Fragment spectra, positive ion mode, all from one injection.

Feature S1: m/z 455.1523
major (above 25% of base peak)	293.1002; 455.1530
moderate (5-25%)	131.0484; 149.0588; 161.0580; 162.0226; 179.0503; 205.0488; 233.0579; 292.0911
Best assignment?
Ion formula probably C19H28NaO11+. Retention 3.0 min.
Peaks:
455.1530 C19H28NaO11+ (precursor)
293.1002 C15H17O6+
292.0911 C13H17NaO6+•
233.0579 C16H9O2+
205.0488 C11H9O4+
149.0588 C9H9O2+
131.0484 C9H7O+

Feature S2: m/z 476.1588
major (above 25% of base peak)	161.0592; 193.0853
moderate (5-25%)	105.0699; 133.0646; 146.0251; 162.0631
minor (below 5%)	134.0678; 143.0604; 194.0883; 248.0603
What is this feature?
Ion formula probably C20H30NO10S+. Retention 3.2 min.
Peaks:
193.0853 C11H13O3+
161.0592 C10H9O2+
133.0646 C9H9O+
105.0699 C8H9+

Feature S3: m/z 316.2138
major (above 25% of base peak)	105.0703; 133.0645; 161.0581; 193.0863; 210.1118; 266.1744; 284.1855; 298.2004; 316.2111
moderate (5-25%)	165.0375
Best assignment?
Small ions: 105.0703 C8H9+. No confident formula. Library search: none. Retention 3.2 min.

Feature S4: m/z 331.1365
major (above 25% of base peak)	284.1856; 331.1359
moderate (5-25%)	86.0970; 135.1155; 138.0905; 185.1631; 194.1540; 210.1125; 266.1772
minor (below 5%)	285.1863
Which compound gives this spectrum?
Small ions: 86.0970 C5H12N+. Possible markers: 86.0970 (leucine or isoleucine immonium). No confident formula. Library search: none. Retention 3.2 min.

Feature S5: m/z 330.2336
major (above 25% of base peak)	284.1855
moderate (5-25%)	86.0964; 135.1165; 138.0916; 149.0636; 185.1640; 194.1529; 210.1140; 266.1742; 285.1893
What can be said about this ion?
Small ions: 86.0964 C5H12N+. Possible markers: 86.0964 (leucine or isoleucine immonium). No confident formula. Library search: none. Retention 3.2 min.

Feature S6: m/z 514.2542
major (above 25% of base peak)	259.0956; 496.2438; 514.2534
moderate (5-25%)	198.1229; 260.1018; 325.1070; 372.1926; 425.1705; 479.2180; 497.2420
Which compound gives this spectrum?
Ion formula probably C27H36N3O7+. Retention 3.3 min.
Peaks:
514.2534 C27H36N3O7+ (precursor)
496.2438 C27H34N3O6+ (loss of H2O)
479.2180 C27H31N2O6+ (loss of H2O + NH3)
425.1705 C23H25N2O6+ (loss of C4H11NO)
372.1926 C22H28O5+•
325.1070 C19H17O5+
259.0956 C15H15O4+
198.1229 C9H16N3O2+

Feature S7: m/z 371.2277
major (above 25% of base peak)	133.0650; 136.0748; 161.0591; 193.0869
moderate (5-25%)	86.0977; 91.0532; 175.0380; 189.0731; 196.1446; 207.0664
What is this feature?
Small ions: 91.0532 C7H7+. Possible markers: 91.0532 (benzyl or tropylium). No confident formula. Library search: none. Retention 3.3 min.

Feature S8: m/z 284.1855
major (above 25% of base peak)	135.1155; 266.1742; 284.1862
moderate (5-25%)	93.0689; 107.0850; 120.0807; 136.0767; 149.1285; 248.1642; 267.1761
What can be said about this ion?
Ion formula probably C15H26NO4+. Retention 3.3 min.
Peaks:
284.1862 C15H26NO4+ (precursor)
266.1742 C15H24NO3+ (loss of H2O)
248.1642 C15H22NO2+ (loss of 2 H2O)
135.1155 C10H15+
120.0807 C8H10N+
107.0850 C8H11+
93.0689 C7H9+

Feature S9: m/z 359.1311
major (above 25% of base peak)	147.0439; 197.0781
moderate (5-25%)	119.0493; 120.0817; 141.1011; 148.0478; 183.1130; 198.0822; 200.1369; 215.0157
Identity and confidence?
Losses from the precursor: C6H10O5 to 197.0781. No confident formula. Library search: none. Retention 3.4 min.

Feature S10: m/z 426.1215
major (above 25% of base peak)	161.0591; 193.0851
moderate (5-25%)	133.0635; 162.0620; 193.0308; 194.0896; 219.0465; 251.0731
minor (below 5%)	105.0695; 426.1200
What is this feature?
Ion formula probably C19H24NO8S+. This ion alone may not settle the call. Retention 3.5 min.
Peaks:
426.1200 C19H24NO8S+ (precursor)
251.0731 C13H15O3S+
219.0465 C12H11O2S+
193.0851 C11H13O3+
193.0308 C10H9O2S+
161.0591 C10H9O2+
133.0635 C9H9O+
105.0695 C8H9+

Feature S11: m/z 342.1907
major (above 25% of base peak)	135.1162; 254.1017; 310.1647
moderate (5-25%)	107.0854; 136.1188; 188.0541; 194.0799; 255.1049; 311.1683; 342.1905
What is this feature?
Ion formula probably C17H28NO6+. Retention 3.5 min.
Peaks:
342.1905 C17H28NO6+ (precursor)
310.1647 C16H24NO5+ (loss of CH4O)
254.1017 C12H16NO5+ (loss of C5H12O)
194.0799 C10H12NO3+
188.0541 C7H10NO5+
135.1162 C10H15+
107.0854 C8H11+

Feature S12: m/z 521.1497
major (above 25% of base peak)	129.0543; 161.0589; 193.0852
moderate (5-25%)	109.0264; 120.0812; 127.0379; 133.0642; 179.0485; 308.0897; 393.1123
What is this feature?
Small ions: 129.0543 C6H9O3+, 120.0812 C8H10N+. No confident formula. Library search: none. Retention 3.6 min.

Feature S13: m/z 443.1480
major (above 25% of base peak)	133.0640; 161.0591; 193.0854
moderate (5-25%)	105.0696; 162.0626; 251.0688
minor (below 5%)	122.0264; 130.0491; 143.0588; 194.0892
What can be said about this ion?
C19H27N2O8S+; most likely C19H26N2O8S as [M+H]+. No structure assigned. Class: Carboxylic acids and derivatives. Retention 3.6 min.
Peaks:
193.0854 C11H13O3+
161.0591 C10H9O2+
133.0640 C9H9O+
122.0264 C3H8NO2S+
105.0696 C8H9+
Chance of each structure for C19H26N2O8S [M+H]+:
0.27 N-gamma-glutamyl-S-sinapyl-cysteine, COc1cc(C=CCSCC(NC(=O)CCC(N)C(=O)O)C(=O)O)cc(OC)c1O
0.73 other

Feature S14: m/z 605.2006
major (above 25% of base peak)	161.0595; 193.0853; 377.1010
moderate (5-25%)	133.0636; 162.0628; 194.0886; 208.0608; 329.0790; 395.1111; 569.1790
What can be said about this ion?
No confident formula. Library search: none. Retention 3.6 min.

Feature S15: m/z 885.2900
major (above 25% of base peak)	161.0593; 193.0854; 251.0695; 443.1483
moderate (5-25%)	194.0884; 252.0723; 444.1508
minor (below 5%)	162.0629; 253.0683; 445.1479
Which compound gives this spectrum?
C38H53N4O16S2+; most likely C19H26N2O8S as [2M+H]+. No structure assigned. This ion alone may not settle the call. Retention 3.6 min.
Peaks:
193.0854 C11H13O3+
161.0593 C10H9O2+

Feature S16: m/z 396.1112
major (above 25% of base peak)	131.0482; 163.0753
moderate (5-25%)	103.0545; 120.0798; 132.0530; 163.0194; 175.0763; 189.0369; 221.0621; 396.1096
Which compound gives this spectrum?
Small ions: 120.0798 C8H10N+, 103.0545 C8H7+. No confident formula. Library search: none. Retention 3.7 min.

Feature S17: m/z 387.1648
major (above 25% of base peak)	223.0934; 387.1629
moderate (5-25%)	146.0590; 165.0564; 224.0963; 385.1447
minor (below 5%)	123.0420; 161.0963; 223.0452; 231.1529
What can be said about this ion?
Ion formula C18H27O9+; adduct and structure open. A better scan would help confirm this. Much of the strong signal is not assigned to this ion. Retention 3.8 min.

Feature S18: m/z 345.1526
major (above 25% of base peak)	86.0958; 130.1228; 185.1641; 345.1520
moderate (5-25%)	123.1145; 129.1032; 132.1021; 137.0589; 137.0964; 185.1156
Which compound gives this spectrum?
Small ions: 137.0964 C9H13O+, 132.1021 C6H14NO2+, 130.1228 C7H16NO+, 86.0958 C5H12N+. Possible markers: 86.0958 (leucine or isoleucine immonium). No confident formula. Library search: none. Retention 3.8 min.

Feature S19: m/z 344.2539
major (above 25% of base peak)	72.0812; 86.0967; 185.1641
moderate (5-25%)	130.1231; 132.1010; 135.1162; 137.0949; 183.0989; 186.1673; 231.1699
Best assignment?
Tentatively Val-Leu-Ile, CCC(C)C(NC(=O)C(CC(C)C)NC(=O)C(N)C(C)C)C(=O)O or a related isomer (C17H33N3O4, [M+H]+). Class: Polypeptides. Retention 3.8 min.
Peaks:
231.1699 C11H23N2O3+
185.1641 C10H21N2O+
183.0989 C8H13N3O2+•
137.0949 C9H13O+
135.1162 C10H15+
132.1010 C6H14NO2+
130.1231 C7H16NO+
86.0967 C5H12N+
72.0812 C4H10N+
Chance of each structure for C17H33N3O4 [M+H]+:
0.06 Val-Ile-Ile, CCC(C)C(NC(=O)C(NC(=O)C(N)C(C)C)C(C)CC)C(=O)O
0.04 Val-Ile-Leu, CCC(C)C(NC(=O)C(N)C(C)C)C(=O)NC(CC(C)C)C(=O)O
0.03 Val-Leu-Ile, CCC(C)C(NC(=O)C(CC(C)C)NC(=O)C(N)C(C)C)C(=O)O
0.87 other

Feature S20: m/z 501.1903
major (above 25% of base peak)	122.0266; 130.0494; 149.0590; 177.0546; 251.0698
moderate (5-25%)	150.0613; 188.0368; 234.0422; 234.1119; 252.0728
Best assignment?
Small ions: 130.0494 C5H8NO3+. No confident formula. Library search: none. Retention 3.9 min.

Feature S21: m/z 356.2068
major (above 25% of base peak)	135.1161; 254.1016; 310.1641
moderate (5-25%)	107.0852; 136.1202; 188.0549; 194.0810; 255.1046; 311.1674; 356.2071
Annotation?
C18H30NO6+; most likely C18H29NO6 as [M+H]+. No structure assigned. Retention 3.9 min.
Peaks:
356.2071 C18H30NO6+ (precursor)
310.1641 C16H24NO5+ (loss of C2H6O)
254.1016 C12H16NO5+
194.0810 C10H12NO3+
188.0549 C7H10NO5+
135.1161 C10H15+
107.0852 C8H11+

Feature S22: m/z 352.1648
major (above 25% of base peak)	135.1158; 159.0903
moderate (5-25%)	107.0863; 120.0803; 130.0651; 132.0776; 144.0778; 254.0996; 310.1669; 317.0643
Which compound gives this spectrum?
Ion formula probably C20H22N3O3+. Retention 4.0 min.
Peaks:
310.1669 C19H22N2O2+•
159.0903 C10H11N2+
135.1158 C10H15+
130.0651 C9H8N+
120.0803 C8H10N+

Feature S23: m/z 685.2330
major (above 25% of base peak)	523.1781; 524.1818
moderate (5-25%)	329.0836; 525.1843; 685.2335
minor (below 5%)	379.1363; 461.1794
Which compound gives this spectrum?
Losses from the precursor: C6H10O5 to 523.1781. Candidate ion formulas, none certain: C23H45N2O19S+ (score 0.60, explains 100%). Under C23H45N2O19S+: fragment formulas: 523.1781 C17H35N2O14S+, 461.1794 C16H33N2O11S+, 329.0836 C18H17O4S+. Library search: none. Retention 4.2 min.

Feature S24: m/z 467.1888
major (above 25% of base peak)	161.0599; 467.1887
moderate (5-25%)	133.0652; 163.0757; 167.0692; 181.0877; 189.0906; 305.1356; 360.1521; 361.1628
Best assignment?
Losses from the precursor: C6H10O5 to 305.1356. No confident formula. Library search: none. Retention 4.2 min.

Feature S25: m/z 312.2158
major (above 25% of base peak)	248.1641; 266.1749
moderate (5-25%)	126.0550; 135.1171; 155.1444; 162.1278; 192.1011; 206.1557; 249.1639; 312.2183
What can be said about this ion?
Ion formula probably C17H30NO4+. Retention 4.2 min.
Peaks:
312.2183 C17H30NO4+ (precursor)
266.1749 C15H24NO3+ (loss of C2H6O)
248.1641 C15H22NO2+ (loss of C2H8O2)
162.1278 C11H16N+
135.1171 C10H15+
126.0550 C6H8NO2+
Chance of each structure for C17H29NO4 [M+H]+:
0.14 CCOC1OC(C(N)=O)=CC(C2CCCCC2)C1CCCO
0.08 CCOC(=O)CCCc1cc(C(O)CCCCC(C)C)on1 (in silico)
0.78 other

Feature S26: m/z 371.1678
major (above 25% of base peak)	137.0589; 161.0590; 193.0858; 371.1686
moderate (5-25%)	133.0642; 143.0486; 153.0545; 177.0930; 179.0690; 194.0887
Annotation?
Small ions: 153.0545 C8H9O3+. No confident formula. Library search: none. Retention 4.4 min.

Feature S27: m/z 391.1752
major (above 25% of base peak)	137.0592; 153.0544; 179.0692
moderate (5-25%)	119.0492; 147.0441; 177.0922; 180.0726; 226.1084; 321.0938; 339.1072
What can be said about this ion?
Tentatively COc1cc(CCC(=O)CC(O)CCc2cc(O)c(O)c(OC)c2)ccc1O (C21H26O7, [M+H]+). Class: Diarylheptanoids. Retention 4.4 min.
Peaks:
179.0692 C10H11O3+
153.0544 C8H9O3+
147.0441 C9H7O2+
137.0592 C8H9O2+
119.0492 C8H7O+
Chance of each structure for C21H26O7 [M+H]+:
0.61 COc1cc(CCC(=O)CC(O)CCc2cc(O)c(O)c(OC)c2)ccc1O
0.04 COc1cc(CCC(=O)CC(O)CCc2ccc(O)c(OCO)c2)ccc1O
0.35 other

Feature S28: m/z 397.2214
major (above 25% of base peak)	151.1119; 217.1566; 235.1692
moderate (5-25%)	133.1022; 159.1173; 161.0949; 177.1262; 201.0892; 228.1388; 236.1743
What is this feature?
C21H33O7+; most likely C21H32O7 as [M+H]+. No structure assigned. Retention 4.5 min.
Peaks:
235.1692 C15H23O2+
177.1262 C12H17O+
161.0949 C11H13O+
159.1173 C12H15+
151.1119 C10H15O+

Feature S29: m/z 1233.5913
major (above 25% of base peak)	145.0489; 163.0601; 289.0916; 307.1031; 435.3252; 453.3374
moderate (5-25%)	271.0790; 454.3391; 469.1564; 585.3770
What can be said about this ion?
Ion formula probably C59H93O27+. Retention 4.6 min.

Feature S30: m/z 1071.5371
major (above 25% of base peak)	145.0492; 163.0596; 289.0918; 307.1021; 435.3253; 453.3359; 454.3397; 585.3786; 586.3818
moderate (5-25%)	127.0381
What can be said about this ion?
Ion formula probably C53H83O22+. Retention 4.7 min.
Peaks:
453.3359 C30H45O3+
435.3253 C30H43O2+
307.1021 C12H19O9+
289.0918 C12H17O8+
163.0596 C6H11O5+
145.0492 C6H9O4+
127.0381 C6H7O3+

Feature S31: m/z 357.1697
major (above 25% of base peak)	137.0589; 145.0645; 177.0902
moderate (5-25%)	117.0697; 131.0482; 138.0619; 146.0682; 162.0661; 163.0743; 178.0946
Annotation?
[M+H-H2O]+ of C21H26O6, probably Hexahydrocurcumin, COc1cc(CCC(=O)CC(O)CCc2ccc(O)c(OC)c2)ccc1O. Class: Diarylheptanoids. Retention 4.8 min.
Peaks:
177.0902 C11H13O2+
163.0743 C10H11O2+
162.0661 C10H10O2+•
145.0645 C10H9O+
137.0589 C8H9O2+ (piece *Cc1ccc(O)c(OC)c1)
131.0482 C9H7O+
117.0697 C9H9+
Chance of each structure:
0.72 Hexahydrocurcumin, COc1cc(CCC(=O)CC(O)CCc2ccc(O)c(OC)c2)ccc1O as [M+H-H2O]+
0.04 Gingerenone A, COc1cc(CCC=CC(=O)CCc2ccc(O)c(OC)c2)ccc1O as [M+H]+
0.24 other

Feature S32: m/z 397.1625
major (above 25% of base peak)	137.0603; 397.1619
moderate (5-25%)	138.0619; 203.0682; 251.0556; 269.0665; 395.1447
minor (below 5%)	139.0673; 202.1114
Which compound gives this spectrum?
Ion formula C21H26NaO6+; adduct and structure open. This ion alone may not settle the call. Retention 4.8 min.

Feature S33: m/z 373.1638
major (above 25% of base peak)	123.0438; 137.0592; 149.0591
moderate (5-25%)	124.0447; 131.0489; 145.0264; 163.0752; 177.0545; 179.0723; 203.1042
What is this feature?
C21H25O6+; most likely C21H24O6 as [M+H]+. No structure assigned. Retention 5.1 min.
Peaks:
177.0545 C10H9O3+
163.0752 C10H11O2+
149.0591 C9H9O2+
137.0592 C8H9O2+
131.0489 C9H7O+
123.0438 C7H7O2+

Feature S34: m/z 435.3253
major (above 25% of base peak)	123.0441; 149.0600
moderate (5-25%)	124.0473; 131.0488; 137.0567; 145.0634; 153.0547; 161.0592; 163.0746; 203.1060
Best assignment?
Ion formula probably C30H43O2+. Retention 5.1 min.
Peaks:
203.1060 C13H15O2+
163.0746 C10H11O2+
161.0592 C10H9O2+
149.0600 C9H9O2+
145.0634 C10H9O+
131.0488 C9H7O+
123.0441 C7H7O2+

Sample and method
Source given for the study: food metagenome
MS platform: maXis
Food category: beverage_nonalcoholic
Material: beverage
Setting: liquid
Extract: ethanol-water (9:1)
Method: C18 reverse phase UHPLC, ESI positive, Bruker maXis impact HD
Project: GFOP - Food - Beverage - Data set 1
Keywords: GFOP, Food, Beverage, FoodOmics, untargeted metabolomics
